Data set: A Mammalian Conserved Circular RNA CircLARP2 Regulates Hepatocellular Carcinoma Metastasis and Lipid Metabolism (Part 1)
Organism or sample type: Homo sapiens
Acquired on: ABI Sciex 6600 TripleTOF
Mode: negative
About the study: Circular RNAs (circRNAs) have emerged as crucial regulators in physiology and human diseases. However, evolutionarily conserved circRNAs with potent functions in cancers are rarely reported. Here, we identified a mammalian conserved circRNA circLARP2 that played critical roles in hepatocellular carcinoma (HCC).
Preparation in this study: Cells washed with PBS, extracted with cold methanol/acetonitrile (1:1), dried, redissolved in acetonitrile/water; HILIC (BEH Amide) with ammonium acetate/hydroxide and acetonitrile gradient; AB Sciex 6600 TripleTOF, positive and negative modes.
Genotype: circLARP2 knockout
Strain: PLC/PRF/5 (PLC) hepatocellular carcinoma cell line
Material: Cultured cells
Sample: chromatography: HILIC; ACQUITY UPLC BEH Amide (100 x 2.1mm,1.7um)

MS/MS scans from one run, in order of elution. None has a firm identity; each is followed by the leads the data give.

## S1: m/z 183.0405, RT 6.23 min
VS 50-100%: 139.0507 [C6H7N2O2- (loss of CO2)]. S 15-50%: 57.0335 [C3H5O-],99.0456 [C5H7O2- (loss of C2N2O2)],111.0590,54.0379,78.9576,101.0229,109.0176 [C5H3NO2-•]. M 4-15%: 41.0003,52.0141.
Assignment: Ion C7H7N2O4-, likely [M-H]- of C7H8N2O4; structure open.

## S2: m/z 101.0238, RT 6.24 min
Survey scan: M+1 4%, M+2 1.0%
VS 50-100%: 41.0039 [C2HO- (loss of C2H4O2)]. S 15-50%: 57.0293.
Assignment: Composition C4H5O3-; not identified further. This scan alone may not settle the call.

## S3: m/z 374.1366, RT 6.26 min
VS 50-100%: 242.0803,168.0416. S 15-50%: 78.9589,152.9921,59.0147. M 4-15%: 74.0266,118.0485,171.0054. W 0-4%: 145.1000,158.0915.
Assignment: Tentative formulas, best first: C16H25NO7P- (score 0.80, explains 75%). If right, neutral C16H26NO7P, [M-H]-. Assuming C16H25NO7P-: assigned ions: 171.0054 C3H8O6P-, 168.0416 C4H11NO4P-, 78.9589 O3P-, 59.0147 C2H3O2-. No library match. The spectrum may be mixed.

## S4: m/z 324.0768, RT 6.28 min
VS 50-100%: 87.0078 [C3H3O3-]. S 15-50%: 98.0609 [C5H8NO-],152.9957,154.0629 [C8H10O3-•],170.0459 [C7H8NO4-]. M 4-15%: 78.9564,71.0493 [C4H7O-],100.0410 [C4H6NO2-],101.0258,136.0385.
Assignment: Tentative composition C11H18NO8S-.
Possible structures for C11H19NO8S [M-H]- (probability): CC(=O)NC1C(O)CC(O)(C(=O)O)OC1C(O)C(O)CS 0.17 | CC(=S)NC1C(O)CC(O)(C(=O)O)OC1C(O)C(O)CO 0.04 | none of these 0.79

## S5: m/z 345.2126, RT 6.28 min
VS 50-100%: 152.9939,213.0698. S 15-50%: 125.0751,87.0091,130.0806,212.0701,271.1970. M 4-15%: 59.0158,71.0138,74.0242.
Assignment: Fragments with one fitting formula: 87.0091 C3H3O3-, 74.0242 C2H4NO2-, 71.0138 C3H3O2-. Formula: undetermined. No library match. The spectrum may be mixed.

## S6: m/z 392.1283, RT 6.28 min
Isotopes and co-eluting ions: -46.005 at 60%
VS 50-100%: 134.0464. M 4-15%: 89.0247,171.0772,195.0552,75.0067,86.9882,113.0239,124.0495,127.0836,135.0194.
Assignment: Tentative formulas, best first: C18H22N3O5S- (score 0.61, explains 80%). Assuming C18H22N3O5S-: main product ions: 195.0552 C12H7N2O-, 171.0772 C7H11N2O3-, 134.0464 C4H8NO4-, 113.0239 C5H5O3-, 89.0247 C3H5O3-. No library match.

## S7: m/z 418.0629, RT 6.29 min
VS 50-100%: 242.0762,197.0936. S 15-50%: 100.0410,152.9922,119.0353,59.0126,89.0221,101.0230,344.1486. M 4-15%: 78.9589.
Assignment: Fragments with one fitting formula: 100.0410 C4H6NO2-. Tentative formulas, best first: C14H17N3O10P- (score 0.23, explains 81%). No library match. The spectrum may be mixed.

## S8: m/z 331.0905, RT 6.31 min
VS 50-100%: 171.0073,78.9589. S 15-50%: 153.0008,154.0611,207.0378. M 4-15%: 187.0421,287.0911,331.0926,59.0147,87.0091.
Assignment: Fragments with one fitting formula: 87.0091 C3H3O3-, 59.0147 C2H3O2-. Formula: undetermined. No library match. The spectrum may be mixed.

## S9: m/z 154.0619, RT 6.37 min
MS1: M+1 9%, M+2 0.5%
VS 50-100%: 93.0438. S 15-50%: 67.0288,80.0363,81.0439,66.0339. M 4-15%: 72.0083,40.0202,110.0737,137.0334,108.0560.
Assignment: Tentative composition C6H8N3O2-. This spectrum alone may not be enough to confirm it. Some main peaks are unassigned, so the spectrum may be mixed.

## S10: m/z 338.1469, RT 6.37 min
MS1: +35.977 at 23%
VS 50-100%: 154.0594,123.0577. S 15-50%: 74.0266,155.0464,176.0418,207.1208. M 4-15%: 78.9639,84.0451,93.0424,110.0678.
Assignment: Fragments with one fitting formula: 84.0451 C4H6NO-. Formula: undetermined. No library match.

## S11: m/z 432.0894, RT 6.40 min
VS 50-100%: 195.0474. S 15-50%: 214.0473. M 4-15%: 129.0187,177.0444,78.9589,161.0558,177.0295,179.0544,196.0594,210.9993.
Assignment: Tentative formulas, best first: C16H22N3O7S2- (score 0.18, explains 85%). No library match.

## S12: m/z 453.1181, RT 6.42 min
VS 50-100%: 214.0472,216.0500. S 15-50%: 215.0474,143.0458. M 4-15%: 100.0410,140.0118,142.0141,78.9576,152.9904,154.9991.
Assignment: Fragments with one fitting formula: 143.0458 C5H7N2O3-, 142.0141 C5H4NO4-, 100.0410 C4H6NO2-. Formula: undetermined. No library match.

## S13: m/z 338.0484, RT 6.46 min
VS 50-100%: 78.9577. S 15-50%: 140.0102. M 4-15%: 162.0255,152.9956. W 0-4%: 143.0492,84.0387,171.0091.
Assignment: Composition C10H16N3O6S2-; not identified further. This scan alone may not settle the call. Some main peaks are unassigned, so the spectrum may be mixed.

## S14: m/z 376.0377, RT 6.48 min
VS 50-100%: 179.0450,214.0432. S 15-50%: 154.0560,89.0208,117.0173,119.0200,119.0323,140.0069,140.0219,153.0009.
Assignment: Formula: undetermined. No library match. The spectrum may be mixed.

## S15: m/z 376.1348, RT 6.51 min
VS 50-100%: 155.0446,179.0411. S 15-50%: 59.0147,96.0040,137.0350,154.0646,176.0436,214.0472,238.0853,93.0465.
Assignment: Tentative composition C14H22N3O9-. This ion alone may not settle the call.

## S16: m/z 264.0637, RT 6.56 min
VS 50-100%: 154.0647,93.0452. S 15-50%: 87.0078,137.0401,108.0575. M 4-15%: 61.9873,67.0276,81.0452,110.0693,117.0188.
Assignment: Fragments with one fitting formula: 93.0452 C5H5N2-, 87.0078 C3H3O3-, 81.0452 C4H5N2-. Formula: undetermined. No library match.

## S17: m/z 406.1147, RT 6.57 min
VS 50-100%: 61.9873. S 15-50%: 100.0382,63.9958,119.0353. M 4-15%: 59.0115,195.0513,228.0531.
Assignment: Formula: undetermined. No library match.

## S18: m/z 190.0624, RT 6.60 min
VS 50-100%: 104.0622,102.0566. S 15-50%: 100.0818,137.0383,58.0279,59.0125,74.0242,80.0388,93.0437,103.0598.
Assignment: Neutral losses: C3H2O3 to 104.0622. Fragments with one fitting formula: 74.0242 C2H4NO2-. Often a marker: 74.0242 (glycinate); isomers are possible. Formula: undetermined. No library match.

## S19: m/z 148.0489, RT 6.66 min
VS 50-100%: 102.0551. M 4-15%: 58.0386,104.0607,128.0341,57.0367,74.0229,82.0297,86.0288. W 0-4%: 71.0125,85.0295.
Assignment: Fragments with one fitting formula: 102.0551 C4H8NO2-, 82.0297 C4H4NO-. Formula: undetermined. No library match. The spectrum may be mixed.

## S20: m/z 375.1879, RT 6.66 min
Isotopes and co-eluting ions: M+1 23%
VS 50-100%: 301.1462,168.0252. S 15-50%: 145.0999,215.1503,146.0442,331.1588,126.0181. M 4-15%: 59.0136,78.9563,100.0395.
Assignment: Fragments with one fitting formula: 100.0395 C4H6NO2-, 59.0136 C2H3O2-. Formula: undetermined. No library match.

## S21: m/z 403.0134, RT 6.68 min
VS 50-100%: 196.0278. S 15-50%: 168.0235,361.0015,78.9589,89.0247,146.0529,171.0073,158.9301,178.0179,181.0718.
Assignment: Neutral losses: C2H2O to 361.0015. Fragments with one fitting formula: 89.0247 C3H5O3-. Often a marker: 89.0247 (lactate); isomers are possible. Formula: undetermined. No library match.

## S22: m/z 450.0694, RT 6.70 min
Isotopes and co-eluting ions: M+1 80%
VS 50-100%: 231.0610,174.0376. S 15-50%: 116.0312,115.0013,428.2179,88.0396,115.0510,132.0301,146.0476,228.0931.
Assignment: Fragments with one fitting formula: 115.0510 C4H7N2O2-, 88.0396 C3H6NO2-. Formula: undetermined. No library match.

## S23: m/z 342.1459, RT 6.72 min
VS 50-100%: 174.0432 [C9H6N2O2-•]. S 15-50%: 88.0397 [C3H6NO2-],115.0043 [C4H3O4-],112.0385,114.0179,59.0168,108.0573 [C5H6N3-],128.0357 [C5H6NO3-],130.0517 [C5H8NO3-],146.0374 [C9H6O2-•].
Assignment: Tentative composition C18H20N3O4-.

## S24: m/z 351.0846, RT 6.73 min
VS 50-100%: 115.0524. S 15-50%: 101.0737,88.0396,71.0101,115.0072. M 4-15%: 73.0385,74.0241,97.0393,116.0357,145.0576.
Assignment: Fragments with one fitting formula: 116.0357 C4H6NO3-, 88.0396 C3H6NO2-, 74.0241 C2H4NO2-. Formula: undetermined. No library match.

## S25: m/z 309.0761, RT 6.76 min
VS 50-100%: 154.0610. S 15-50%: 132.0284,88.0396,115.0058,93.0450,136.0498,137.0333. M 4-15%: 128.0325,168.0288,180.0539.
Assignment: Fragments with one fitting formula: 93.0450 C5H5N2-, 88.0396 C3H6NO2-. Tentative formulas, best first: C9H12F3N6OS- (score 0.14, explains 100%). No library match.

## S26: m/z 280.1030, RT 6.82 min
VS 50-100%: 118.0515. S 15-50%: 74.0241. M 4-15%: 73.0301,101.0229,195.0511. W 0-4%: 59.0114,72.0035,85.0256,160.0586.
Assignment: Neutral losses: C6H10O5 to 118.0515. Tentative formulas, best first: C10H18NO8- (score 0.84, explains 68%). Assuming C10H18NO8-: fragment formulas: 195.0511 C6H11O7-, 118.0515 C4H8NO3-, 74.0241 C2H4NO2-, 73.0301 C3H5O2-. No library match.

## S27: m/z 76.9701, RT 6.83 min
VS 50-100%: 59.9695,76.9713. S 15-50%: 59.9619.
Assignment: Composition CHO2S-; not identified further. This ion alone may not settle the call. Some main peaks are unassigned, so the spectrum may be mixed.

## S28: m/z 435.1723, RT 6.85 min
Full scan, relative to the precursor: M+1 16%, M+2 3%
VS 50-100%: 74.0266,171.0385,118.0516 [C4H8NO3-]. S 15-50%: 196.0730 [C8H10N3O3-],315.1334 [C14H21NO7-•],215.0660 [C8H11N2O5-],271.1043,428.2125,113.0373. M 4-15%: 179.0468 [C8H7N2O3-].
Assignment: Ion C16H27N4O10-, likely [M-H]- of C16H28N4O10; structure open.
Possible structures for C16H28N4O10 [M-H]- (probability): CC(=O)NC1C(NC(=O)CC(N)C(=O)NC(C(=O)O)C(C)O)OC(CO)C(O)C1O (in silico) 0.11 | none of these 0.89

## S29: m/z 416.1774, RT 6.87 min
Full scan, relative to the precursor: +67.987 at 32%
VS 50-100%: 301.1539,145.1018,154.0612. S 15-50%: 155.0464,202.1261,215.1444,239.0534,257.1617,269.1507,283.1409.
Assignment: Fragments with one fitting formula: 154.0612 C6H8N3O2-, 145.1018 C11H13-. Formula: undetermined. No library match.

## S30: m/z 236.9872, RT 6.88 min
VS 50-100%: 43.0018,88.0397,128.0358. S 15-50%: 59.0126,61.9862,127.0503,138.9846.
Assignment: Formula: undetermined. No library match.

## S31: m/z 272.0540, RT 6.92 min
VS 50-100%: 78.9589 [O3P-]. S 15-50%: 171.0054 [C3H8O6P-]. M 4-15%: 96.9674.
Assignment: Ion C7H15NO8P-, likely [M-H]- of C7H16NO8P; structure open.

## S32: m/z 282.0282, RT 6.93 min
VS 50-100%: 96.9605 [HO4S-]. S 15-50%: 78.9564,171.0073. M 4-15%: 176.0399,59.0136 [C2H3O2-],96.0467,118.0516 [C4H8NO3-],120.0539.
Assignment: Tentative composition C8H12NO8S-.

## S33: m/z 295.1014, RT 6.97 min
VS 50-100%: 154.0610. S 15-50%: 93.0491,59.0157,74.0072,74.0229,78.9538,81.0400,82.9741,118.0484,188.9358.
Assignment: Tentative composition C10H14F3N4O3-. This ion alone may not settle the call. Some main peaks are unassigned, so the spectrum may be mixed.

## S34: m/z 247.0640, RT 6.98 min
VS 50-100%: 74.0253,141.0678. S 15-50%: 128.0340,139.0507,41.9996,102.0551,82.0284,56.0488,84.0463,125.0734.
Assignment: Formula: undetermined. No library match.
